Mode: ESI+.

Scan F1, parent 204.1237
85.029 (999) = C4H5O2+
97.030 (268) = C5H5O2+
102.092 (183) = C5H12NO+
119.020 (190)
131.020 (212)
143.019 (150)
145.036 (173)
155.020 (139)
161.031 (222)
173.030 (203)
Call: Ion formula probably C9H18NO4+. Confidence 0.84. Retention 0.3 min.

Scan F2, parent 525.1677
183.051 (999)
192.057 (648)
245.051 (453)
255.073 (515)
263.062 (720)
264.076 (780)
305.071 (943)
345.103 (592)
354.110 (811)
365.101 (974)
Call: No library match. No formula scored well. Neutral losses: C6H12O6 to 345.103. Retention 0.3 min.

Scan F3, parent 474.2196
86.097 (558) = C5H12N+
127.040 (52) = C6H7O3+
132.103 (999) = C6H14NO2+
133.105 (126)
145.050 (71) = C6H9O4+
163.064 (81)
200.046 (48)
261.117 (49)
337.110 (76)
365.110 (244)
Call: Ion formula probably C18H36NO13+. Another ion of the same compound would help confirm this. Confidence 0.50. Retention 0.4 min.

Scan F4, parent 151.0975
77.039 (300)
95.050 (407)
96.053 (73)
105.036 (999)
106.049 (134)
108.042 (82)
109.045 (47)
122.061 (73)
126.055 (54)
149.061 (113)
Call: Composition C6H15O4+; not identified further. Much of the strong signal is not assigned to this ion. Retention 0.4 min.

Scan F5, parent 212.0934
70.961 (76)
77.040 (79) = C6H5+
95.049 (83) = C6H7O+
97.029 (41) = C5H5O2+
105.034 (999) = C7H5O+
106.037 (78)
111.032 (48)
126.056 (311) = C6H8NO2+ (loss of C4H6O2)
149.061 (384) = C9H9O2+ (loss of CH5NO2)
150.064 (58)
Call: Composition C10H14NO4+; not identified further. A better scan would help confirm this. Confidence 0.97. Retention 0.4 min.

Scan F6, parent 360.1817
85.029 (133) = C4H5O2+
91.040 (108) = C3H7O3+
97.031 (89) = C5H5O2+
105.034 (729) = C7H5O+
127.039 (128) = C6H7O3+
145.050 (270) = C6H9O4+
163.076 (999) = C10H11O2+
173.012 (75)
191.024 (86)
279.037 (76)
Call: [M+NH4]+ of C20H22O5; a weak lead is Di(propylene glycol) dibenzoate, CC(COCC(C)OC(=O)c1ccccc1)OC(=O)c1ccccc1 or something close to it. Confidence 0.63. Retention 0.5 min.
Chance of each structure for C20H22O5 [M+NH4]+: 0.31 Di(propylene glycol) dibenzoate, CC(COCC(C)OC(=O)c1ccccc1)OC(=O)c1ccccc1; 0.17 2-(2-benzoyloxypropoxy)propyl benzoate, CC(COC(=O)c1ccccc1)OCC(C)OC(=O)c1ccccc1; 0.09 2-(1-benzoyloxypropan-2-yloxy)propyl benzoate, CC(COC(=O)c1ccccc1)OC(C)COC(=O)c1ccccc1; 0.05 3-(3-benzoyloxypropoxy)propyl benzoate, O=C(OCCCOCCCOC(=O)c1ccccc1)c1ccccc1; 0.38 other

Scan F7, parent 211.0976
77.039 (31)
95.050 (102) = C6H7O+
105.035 (999) = C7H5O+ benzoyl
106.038 (52)
149.060 (405) = C9H9O2+ (*CCOC(=O)c1ccccc1)
150.065 (41)
Call: [M+H]+ of C11H14O4, probably 2-(2-Hydroxyethoxy)ethyl benzoate, O=C(OCCOCCO)c1ccccc1. Confidence 0.75. Retention 0.6 min.
Chance of each structure for C11H14O4 [M+H]+: 0.75 2-(2-Hydroxyethoxy)ethyl benzoate, O=C(OCCOCCO)c1ccccc1; 0.25 other

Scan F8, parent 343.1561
105.035 (999) = C7H5O+
106.038 (60)
157.085 (86)
158.085 (117)
163.077 (916) = C10H11O2+
164.081 (106)
209.075 (40)
280.157 (32)
Call: Ion C20H23O5+, likely [M+H]+ of C20H22O5; structure open. A better scan would help confirm this. Confidence 0.90. Retention 0.9 min.
Chance of each structure for C20H22O5 [M+H]+: 0.25 Di(propylene glycol) dibenzoate, CC(COCC(C)OC(=O)c1ccccc1)OC(=O)c1ccccc1; 0.09 3-(2-benzoyloxypropoxy)propyl benzoate, CC(COCCCOC(=O)c1ccccc1)OC(=O)c1ccccc1; 0.08 3-(3-benzoyloxypropoxy)propyl benzoate, O=C(OCCCOCCCOC(=O)c1ccccc1)c1ccccc1; 0.07 2-(2-benzoyloxypropoxy)propyl benzoate, CC(COC(=O)c1ccccc1)OCC(C)OC(=O)c1ccccc1; 0.51 other

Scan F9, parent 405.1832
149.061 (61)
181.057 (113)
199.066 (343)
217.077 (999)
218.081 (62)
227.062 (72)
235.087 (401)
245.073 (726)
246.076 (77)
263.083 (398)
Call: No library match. Candidate ion formulas, none certain: C24H25N2O4+ (score 0.54, explains 88%); C21H29N2O4S+ (score 0.33, explains 90%). The first would be C24H24N2O4 as [M+H]+. If C24H25N2O4+: peaks explained: 263.083 C16H11N2O2+, 245.073 C16H9N2O+, 235.087 C15H11N2O+, 217.077 C15H9N2+, 149.061 C9H9O2+. Retention 1.0 min.

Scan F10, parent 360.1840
105.035 (782) = C7H5O+
140.047 (38)
163.077 (999) = C10H11O2+
164.081 (85)
199.067 (153)
215.022 (36)
217.077 (364)
235.085 (52)
245.073 (156)
263.085 (73)
Call: Ion formula probably C20H26NO5+. Confidence 0.89. Retention 1.0 min.

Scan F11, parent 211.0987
77.039 (44) = C6H5+ phenyl
84.961 (44)
95.050 (62) = C6H7O+
105.011 (27)
105.036 (999) = C7H5O+ benzoyl
106.038 (115)
149.061 (532) = C9H9O2+ (*CCOC(=O)c1ccccc1)
150.066 (30)
Call: [M+H]+ of C11H14O4, probably 2-(2-Hydroxyethoxy)ethyl benzoate, O=C(OCCOCCO)c1ccccc1. Likely class: Benzene and substituted derivatives. Confidence 0.75. Retention 1.1 min.
Chance of each structure for C11H14O4 [M+H]+: 0.75 2-(2-Hydroxyethoxy)ethyl benzoate, O=C(OCCOCCO)c1ccccc1; 0.25 other

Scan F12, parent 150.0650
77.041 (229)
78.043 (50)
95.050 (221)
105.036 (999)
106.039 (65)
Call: Ion formula probably C7H8N3O+. A better scan would help confirm this. Much of the strong signal is not assigned to this ion. Retention 1.2 min.

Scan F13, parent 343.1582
77.041 (34)
104.993 (23)
105.035 (999) = C7H5O+
106.039 (117)
149.064 (31)
163.078 (983) = C10H11O2+
164.081 (72)
183.098 (54)
Call: [M+H]+ of C20H22O5; best candidate, uncertain: Di(propylene glycol) dibenzoate, CC(COCC(C)OC(=O)c1ccccc1)OC(=O)c1ccccc1. Confidence 0.60. Retention 1.3 min.
Chance of each structure for C20H22O5 [M+H]+: 0.60 Di(propylene glycol) dibenzoate, CC(COCC(C)OC(=O)c1ccccc1)OC(=O)c1ccccc1; 0.11 2-(2-benzoyloxypropoxy)propyl benzoate, CC(COC(=O)c1ccccc1)OCC(C)OC(=O)c1ccccc1; 0.10 3-(3-benzoyloxypropoxy)propyl benzoate, O=C(OCCCOCCCOC(=O)c1ccccc1)c1ccccc1; 0.09 2-(1-benzoyloxypropan-2-yloxy)propyl benzoate, CC(COC(=O)c1ccccc1)OC(C)COC(=O)c1ccccc1; 0.10 other

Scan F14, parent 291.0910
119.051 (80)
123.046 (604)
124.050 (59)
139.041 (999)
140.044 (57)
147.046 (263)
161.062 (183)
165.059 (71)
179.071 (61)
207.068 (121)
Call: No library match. Candidate ion formulas, none certain: C13H15N4O2S+ (score 0.41, explains 100%). Retention 1.6 min.

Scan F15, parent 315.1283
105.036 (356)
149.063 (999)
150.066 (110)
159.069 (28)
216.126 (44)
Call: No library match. Candidate ion formulas, none certain: C16H19N4OS+ (score 0.19, explains 95%). Retention 1.6 min.

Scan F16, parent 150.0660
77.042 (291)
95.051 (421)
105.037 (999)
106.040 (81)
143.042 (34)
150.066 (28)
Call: Ion C7H8N3O+, likely [M+H]+ of C7H7N3O; structure open. Much of the strong signal is not assigned to this ion. Retention 1.7 min.

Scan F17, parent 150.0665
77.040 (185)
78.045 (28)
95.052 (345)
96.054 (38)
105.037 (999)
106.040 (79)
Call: Ion C7H8N3O+, likely [M+H]+ of C7H7N3O; structure open. Much of the strong signal is not assigned to this ion. Retention 2.2 min.

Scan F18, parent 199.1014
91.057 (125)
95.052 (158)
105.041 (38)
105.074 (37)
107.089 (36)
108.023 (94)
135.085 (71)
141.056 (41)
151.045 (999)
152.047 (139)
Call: Probably not a sample metabolite as such: calcium adduct ion, CaC9H19O2+. Confidence 0.57. Retention 2.3 min.

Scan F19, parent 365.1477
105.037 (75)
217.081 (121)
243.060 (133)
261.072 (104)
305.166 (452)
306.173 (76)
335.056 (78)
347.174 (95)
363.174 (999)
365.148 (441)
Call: Ion formula probably C19H22N2NaO4+. Another ion of the same compound would help confirm this. Much of the strong signal is not assigned to this ion. Retention 2.7 min.

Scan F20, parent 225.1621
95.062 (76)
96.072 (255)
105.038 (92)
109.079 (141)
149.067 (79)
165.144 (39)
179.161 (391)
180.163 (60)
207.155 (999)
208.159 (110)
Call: Composition C12H21N2O2+; not identified further. A better scan would help confirm this. Retention 2.8 min.

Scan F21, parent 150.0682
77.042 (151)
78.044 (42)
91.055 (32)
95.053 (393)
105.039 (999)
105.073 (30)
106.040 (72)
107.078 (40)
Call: Ion formula probably C7H8N3O+. A better scan would help confirm this. Much of the strong signal is not assigned to this ion. Retention 2.8 min.

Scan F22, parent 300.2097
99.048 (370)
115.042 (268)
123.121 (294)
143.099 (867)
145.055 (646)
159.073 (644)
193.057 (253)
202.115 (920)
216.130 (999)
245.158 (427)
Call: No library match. Candidate ion formulas, none certain: C16H31NO2P+ (score 0.33, explains 52%). Retention 2.9 min.

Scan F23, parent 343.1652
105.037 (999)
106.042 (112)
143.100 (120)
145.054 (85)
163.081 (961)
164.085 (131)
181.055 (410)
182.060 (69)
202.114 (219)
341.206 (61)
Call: Ion formula probably C19H23N2O4+. A better scan would help confirm this. Much of the strong signal is not assigned to this ion. Retention 2.9 min.

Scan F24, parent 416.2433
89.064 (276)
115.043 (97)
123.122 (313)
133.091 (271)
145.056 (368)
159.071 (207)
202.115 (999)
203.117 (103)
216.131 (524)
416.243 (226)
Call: Ion formula probably C24H34NO5+. The call may need more than this one scan. Much of the strong signal is not assigned to this ion. Retention 3.0 min.

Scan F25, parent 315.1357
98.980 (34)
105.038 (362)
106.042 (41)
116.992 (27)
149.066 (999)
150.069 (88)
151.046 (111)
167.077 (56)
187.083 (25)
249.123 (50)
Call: Ion formula probably C16H24ClO4+. Another ion of the same compound would help confirm this. Much of the strong signal is not assigned to this ion. Retention 3.3 min.

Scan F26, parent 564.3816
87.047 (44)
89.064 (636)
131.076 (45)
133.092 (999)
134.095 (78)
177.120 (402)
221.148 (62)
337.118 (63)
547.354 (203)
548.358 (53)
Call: Ion formula probably C28H54NO10+. The call may need more than this one scan. Much of the strong signal is not assigned to this ion. Retention 3.3 min.

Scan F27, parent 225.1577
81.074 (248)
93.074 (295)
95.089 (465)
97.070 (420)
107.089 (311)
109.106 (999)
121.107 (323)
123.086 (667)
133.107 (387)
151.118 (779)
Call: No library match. No formula scored well. Retention 3.3 min.

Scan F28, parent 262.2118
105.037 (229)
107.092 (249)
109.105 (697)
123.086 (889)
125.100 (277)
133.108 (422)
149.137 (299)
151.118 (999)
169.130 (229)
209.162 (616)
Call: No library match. No formula scored well. Retention 3.4 min.

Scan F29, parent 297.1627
183.089 (189)
199.085 (203)
211.085 (979) = C13H11N2O+ (loss of C5H10O)
219.091 (350) = C15H11N2+ (loss of C3H10O2)
223.087 (428) = C14H11N2O+ (loss of C4H10O)
233.108 (324) = C16H13N2+ (loss of C2H8O2)
237.101 (999) = C15H13N2O+ (loss of C3H8O)
238.108 (272)
261.138 (349) = C18H17N2+ (loss of 2 H2O)
279.151 (265) = C18H19N2O+ (loss of H2O)
Call: Ion formula probably C18H21N2O2+. A better scan would help confirm this. Confidence 0.55. Retention 3.6 min.

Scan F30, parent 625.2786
181.059 (999)
182.062 (103)
199.070 (63)
247.145 (43) = C14H19N2O2+
265.156 (195) = C14H21N2O3+
325.108 (62)
343.120 (65) = C19H19O6+
540.031 (66)
622.059 (477)
623.062 (120)
Call: Ion formula probably C33H41N2O10+. Another ion of the same compound would help confirm this. Confidence 0.58. Retention 3.8 min.

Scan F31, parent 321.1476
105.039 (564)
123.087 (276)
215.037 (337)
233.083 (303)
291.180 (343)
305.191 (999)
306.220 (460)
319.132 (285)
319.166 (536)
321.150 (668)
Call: Ion formula probably C16H26KO4+. Another ion of the same compound would help confirm this. Much of the strong signal is not assigned to this ion. Retention 4.1 min.

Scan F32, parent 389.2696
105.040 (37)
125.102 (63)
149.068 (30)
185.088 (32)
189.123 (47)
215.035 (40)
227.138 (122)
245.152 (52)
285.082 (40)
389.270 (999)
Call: Composition C24H37O4+; not identified further. A better scan would help confirm this. Retention 4.2 min.

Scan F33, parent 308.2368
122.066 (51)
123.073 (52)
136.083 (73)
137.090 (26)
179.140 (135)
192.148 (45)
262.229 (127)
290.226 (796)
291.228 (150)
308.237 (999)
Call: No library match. Candidate ion formulas, none certain: C17H30N3O2+ (score 0.13, explains 30%). Neutral losses: H2O to 290.226. Retention 4.2 min.

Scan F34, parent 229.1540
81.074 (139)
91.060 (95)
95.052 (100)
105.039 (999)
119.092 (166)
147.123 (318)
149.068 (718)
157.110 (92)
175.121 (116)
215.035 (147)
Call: Ion formula probably C11H21N2O3+. The call may need more than this one scan. Much of the strong signal is not assigned to this ion. Retention 4.3 min.

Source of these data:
Source: Homo sapiens
Acquired on: maXis
Preparation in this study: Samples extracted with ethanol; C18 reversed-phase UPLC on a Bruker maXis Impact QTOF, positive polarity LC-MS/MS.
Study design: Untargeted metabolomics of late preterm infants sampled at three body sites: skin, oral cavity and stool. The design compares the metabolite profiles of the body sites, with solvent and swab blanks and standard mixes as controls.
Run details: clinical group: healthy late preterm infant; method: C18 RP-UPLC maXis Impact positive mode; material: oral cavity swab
